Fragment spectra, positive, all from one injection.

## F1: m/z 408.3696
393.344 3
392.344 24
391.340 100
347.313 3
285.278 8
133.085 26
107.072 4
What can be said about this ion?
Neutral losses: NH3 to 391.340. Tentatively 2-[2-[2-(2-tetradecoxyethoxy)ethoxy]ethoxy]ethanol, CCCCCCCCCCCCCCOCCOCCOCCOCCO or a related isomer (C22H46O5, [M+NH4]+). tR 30.6 min.
Ranked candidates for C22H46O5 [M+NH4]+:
2-[2-[2-(2-tetradecoxyethoxy)ethoxy]ethoxy]ethanol, CCCCCCCCCCCCCCOCCOCCOCCOCCO, p=0.61
none of these, p=0.39

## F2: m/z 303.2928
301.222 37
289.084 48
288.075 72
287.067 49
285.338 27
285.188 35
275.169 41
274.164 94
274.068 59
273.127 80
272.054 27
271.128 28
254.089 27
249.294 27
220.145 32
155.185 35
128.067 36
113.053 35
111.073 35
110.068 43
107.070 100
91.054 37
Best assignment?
Fragments with one fitting formula: 91.054 C7H7+. Commonly read as 91.054 (benzyl or tropylium), though other structures fit. No formula scored well. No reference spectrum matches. tR 30.7 min.

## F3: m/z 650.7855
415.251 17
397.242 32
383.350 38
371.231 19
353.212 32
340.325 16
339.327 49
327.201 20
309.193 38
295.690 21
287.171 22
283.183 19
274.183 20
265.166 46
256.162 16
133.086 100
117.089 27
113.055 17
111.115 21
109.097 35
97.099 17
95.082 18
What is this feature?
Fragments with one fitting formula: 111.115 C8H15+, 97.099 C7H13+. No formula scored well. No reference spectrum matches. tR 30.8 min.

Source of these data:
MS platform: micrOTOF-Q II
Preparation in this study: Cultivation in A1 liquid medium, ethyl acetate extraction, LC-MS on micrOTOF-Q II.
Material: bacterial culture extract
Extract: ethyl acetate
Method: micrOTOF-Q II
Run type: medium control
Medium: A1 liquid medium
Study: Marine Bacteria from Sao / Brazil
